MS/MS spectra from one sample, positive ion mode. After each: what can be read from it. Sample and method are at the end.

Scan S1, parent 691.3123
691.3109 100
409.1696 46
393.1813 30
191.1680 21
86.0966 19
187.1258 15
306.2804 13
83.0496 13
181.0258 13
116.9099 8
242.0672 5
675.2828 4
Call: Fragments with one fitting formula: 86.0966 C5H12N+, 83.0496 C5H7O+. Retention 13.4 min.

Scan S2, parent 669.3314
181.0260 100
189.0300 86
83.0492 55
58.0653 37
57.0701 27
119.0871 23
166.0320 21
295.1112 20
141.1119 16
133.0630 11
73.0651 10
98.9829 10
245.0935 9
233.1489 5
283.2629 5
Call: Fragments with one fitting formula: 73.0651 C4H9O+, 58.0653 C3H8N+, 57.0701 C4H9+. Retention 13.4 min.

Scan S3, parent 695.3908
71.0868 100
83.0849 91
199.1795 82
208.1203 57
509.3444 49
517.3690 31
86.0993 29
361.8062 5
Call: The ion is C39H60KO8+. This ion alone may not settle the call. Retention 13.1 min.

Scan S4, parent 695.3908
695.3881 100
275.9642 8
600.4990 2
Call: Tentative composition C39H60KO8+. This ion alone may not settle the call. Retention 13.2 min.

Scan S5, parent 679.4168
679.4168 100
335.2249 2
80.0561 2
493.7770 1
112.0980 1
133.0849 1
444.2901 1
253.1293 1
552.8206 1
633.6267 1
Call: The ion is C39H60NaO8+. This ion alone may not settle the call. Retention 13.2 min.

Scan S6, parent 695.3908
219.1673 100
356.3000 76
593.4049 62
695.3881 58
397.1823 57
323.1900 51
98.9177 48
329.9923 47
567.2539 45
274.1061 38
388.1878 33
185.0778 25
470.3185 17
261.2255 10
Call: Tentative composition C39H60KO8+. This ion alone may not settle the call. Much of the strong signal is not assigned to this ion. Retention 13.2 min.

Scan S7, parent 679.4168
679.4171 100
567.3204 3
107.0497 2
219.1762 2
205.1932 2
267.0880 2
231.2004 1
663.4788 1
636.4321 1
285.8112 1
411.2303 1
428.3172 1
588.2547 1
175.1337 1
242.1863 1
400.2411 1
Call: The ion is C39H60NaO8+. This ion alone may not settle the call. Retention 13.3 min.

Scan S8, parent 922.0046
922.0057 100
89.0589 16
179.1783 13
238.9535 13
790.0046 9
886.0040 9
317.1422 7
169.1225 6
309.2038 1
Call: Fragments with one fitting formula: 169.1225 C10H17O2+, 89.0589 C4H9O2+. Retention 13.3 min.

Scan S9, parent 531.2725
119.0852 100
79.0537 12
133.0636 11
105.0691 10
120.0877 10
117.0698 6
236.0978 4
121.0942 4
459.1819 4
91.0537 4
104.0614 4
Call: Fragments with one fitting formula: 119.0852 C9H11+, 117.0698 C9H9+, 105.0691 C8H9+, 79.0537 C6H7+. Retention 13.2 min.

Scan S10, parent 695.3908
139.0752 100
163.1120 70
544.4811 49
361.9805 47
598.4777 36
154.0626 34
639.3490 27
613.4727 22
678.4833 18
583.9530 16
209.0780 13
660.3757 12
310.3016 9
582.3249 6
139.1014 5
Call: Tentative composition C39H60KO8+. This ion alone may not settle the call. Retention 13.3 min.

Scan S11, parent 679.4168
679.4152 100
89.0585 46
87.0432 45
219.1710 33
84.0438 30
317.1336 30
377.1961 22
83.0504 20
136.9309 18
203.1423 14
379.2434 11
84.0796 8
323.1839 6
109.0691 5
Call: Fragments with one fitting formula: 87.0432 C4H7O2+, 84.0438 C4H6NO+. Retention 13.3 min.

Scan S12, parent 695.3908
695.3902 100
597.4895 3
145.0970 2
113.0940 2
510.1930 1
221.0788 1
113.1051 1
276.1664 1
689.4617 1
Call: Tentative composition C39H60KO8+. This ion alone may not settle the call. Retention 13.2 min.

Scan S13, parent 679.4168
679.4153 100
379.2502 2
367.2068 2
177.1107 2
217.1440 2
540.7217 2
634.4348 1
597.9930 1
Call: The ion is C39H60NaO8+. This ion alone may not settle the call. Retention 13.2 min.

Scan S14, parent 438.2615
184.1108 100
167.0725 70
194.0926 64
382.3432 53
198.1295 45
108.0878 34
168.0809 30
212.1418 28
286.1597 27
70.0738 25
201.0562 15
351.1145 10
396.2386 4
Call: Tentative composition C27H36NO4+. A better scan would help confirm this. Estimated probability 0.56. Retention 13.3 min.
Chance of each structure for C27H35NO4 [M+H]+: Paxillinol, CC(C)(O)C1OC2CCC3(C)C(O)(CCC4Cc5c([nH]c6ccccc56)C43C)C2=CC1O: 0.11; CC(C)(O)C1OC2CCC3(C)C(CCC4Cc5c([nH]c6ccccc56)C43C)C23OC3C1O: 0.06; other: 0.83
Peak assignments: 212.1418 = C15H18N+; 194.0926 = C11H14O3+•; 184.1108 = C13H14N+; 168.0809 = C12H10N+; 167.0725 = C12H9N+•

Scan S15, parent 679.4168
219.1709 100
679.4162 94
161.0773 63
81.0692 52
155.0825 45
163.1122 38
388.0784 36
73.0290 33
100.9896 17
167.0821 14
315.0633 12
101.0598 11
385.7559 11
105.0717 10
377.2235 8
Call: Tentatively CC(C)(C)c1cc(CCC(=O)OCC(CO)(CO)COC(=O)CCc2cc(C(C)(C)C)c(O)c(C(C)(C)C)c2)cc(C(C)(C)C)c1O (C39H60O8, [M+Na]+). This ion alone may not settle the call. Estimated probability 0.56. Retention 13.2 min.
Peak assignments: 679.4162 = C39H60NaO8+ precursor; 219.1709 = C13H24NaO+; 163.1122 = C11H15O+; 101.0598 = C5H9O2+; 81.0692 = C6H9+; 73.0290 = C3H5O2+

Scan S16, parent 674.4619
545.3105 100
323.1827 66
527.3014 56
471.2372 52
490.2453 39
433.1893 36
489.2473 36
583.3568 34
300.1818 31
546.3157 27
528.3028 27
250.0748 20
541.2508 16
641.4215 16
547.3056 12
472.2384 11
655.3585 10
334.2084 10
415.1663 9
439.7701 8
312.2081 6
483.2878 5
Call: The ion is C39H64NO8+. A better scan would help confirm this. Retention 13.1 min.

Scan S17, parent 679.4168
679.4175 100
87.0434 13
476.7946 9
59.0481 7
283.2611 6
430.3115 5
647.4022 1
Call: Ion C39H60NaO8+, likely [M+Na]+ of C39H60O8; structure open. This ion alone may not settle the call. Estimated probability 0.79. Retention 13.3 min.
Peak assignments: 679.4175 = C39H60NaO8+ precursor; 283.2611 = C18H35O2+; 87.0434 = C4H7O2+; 59.0481 = C3H7O+

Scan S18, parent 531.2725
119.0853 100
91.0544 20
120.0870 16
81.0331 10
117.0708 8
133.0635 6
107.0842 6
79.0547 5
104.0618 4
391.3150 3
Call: Fragments with one fitting formula: 119.0853 C9H11+, 91.0544 C7H7+. Retention 13.3 min.

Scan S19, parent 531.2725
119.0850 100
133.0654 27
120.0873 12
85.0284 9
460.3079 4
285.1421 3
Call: Fragments with one fitting formula: 119.0850 C9H11+, 85.0284 C4H5O2+. Retention 13.4 min.

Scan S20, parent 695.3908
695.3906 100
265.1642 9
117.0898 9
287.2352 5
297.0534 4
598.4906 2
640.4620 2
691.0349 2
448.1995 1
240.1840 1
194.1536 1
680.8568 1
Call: Tentative composition C39H60KO8+. This ion alone may not settle the call. Retention 13.2 min.

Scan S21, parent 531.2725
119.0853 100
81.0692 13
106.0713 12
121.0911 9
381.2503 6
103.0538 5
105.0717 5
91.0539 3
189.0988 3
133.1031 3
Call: Fragments with one fitting formula: 119.0853 C9H11+, 103.0538 C8H7+, 81.0692 C6H9+. Retention 13.4 min.

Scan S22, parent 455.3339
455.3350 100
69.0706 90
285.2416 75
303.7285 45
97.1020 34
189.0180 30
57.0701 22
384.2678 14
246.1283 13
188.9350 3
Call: Fragments with one fitting formula: 97.1020 C7H13+, 69.0706 C5H9+, 57.0701 C4H9+. Retention 13.4 min.

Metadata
Organisms in the study include: Tolypocladium inflatum, Tolypocladium geodes, Tolypocladium cylindrosporum, Tolypocladium tundrense
Instrument: 6545 Q-TOF LC/MS
Preparation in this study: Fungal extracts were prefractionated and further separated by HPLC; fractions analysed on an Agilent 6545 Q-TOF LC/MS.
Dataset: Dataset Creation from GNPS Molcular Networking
